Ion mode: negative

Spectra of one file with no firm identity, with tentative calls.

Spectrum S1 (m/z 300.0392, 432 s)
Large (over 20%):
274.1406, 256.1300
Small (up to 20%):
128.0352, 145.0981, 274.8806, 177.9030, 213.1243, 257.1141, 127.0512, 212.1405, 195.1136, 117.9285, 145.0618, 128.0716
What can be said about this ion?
Fragments with one fitting formula: 128.0352 C5H6NO3-. No formula scored well. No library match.

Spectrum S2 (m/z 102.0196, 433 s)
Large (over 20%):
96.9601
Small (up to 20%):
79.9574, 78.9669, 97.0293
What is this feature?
Best ion formula, uncertain: C3H4NO3-. Some main peaks are unassigned, so the spectrum may be mixed.

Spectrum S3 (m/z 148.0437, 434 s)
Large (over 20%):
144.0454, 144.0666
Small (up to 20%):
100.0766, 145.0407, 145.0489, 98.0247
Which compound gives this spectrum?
Best ion formula, uncertain: C5H10NO2S-. Some main peaks are unassigned, so the spectrum may be mixed.

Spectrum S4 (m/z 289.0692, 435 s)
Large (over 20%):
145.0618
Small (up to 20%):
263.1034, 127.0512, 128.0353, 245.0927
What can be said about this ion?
Fragments with one fitting formula: 145.0618 C5H9N2O3-, 127.0512 C5H7N2O2-. Formula candidates: C11H9N6O4-, score 0.39. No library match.

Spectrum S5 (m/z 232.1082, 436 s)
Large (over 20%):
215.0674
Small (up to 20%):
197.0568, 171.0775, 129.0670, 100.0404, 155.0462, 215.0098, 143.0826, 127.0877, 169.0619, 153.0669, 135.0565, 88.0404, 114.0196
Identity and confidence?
Fragments with one fitting formula: 171.0775 C7H11N2O3-, 129.0670 C5H9N2O2-, 100.0404 C4H6NO2-. No formula scored well. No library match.

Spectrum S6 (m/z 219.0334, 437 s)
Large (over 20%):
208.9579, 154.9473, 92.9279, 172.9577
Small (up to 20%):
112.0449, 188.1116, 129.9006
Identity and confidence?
Likely inorganic or metal-containing ion.

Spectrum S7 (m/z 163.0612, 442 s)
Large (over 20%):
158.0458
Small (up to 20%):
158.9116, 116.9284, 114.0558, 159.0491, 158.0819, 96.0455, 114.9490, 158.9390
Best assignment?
Best ion formula, uncertain: C6H11O5-. Some main peaks are unassigned, so the spectrum may be mixed.

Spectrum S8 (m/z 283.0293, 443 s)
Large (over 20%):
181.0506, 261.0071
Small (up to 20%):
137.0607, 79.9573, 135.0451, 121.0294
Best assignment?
Formula candidates: C12H11O6S-, score 0.27. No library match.
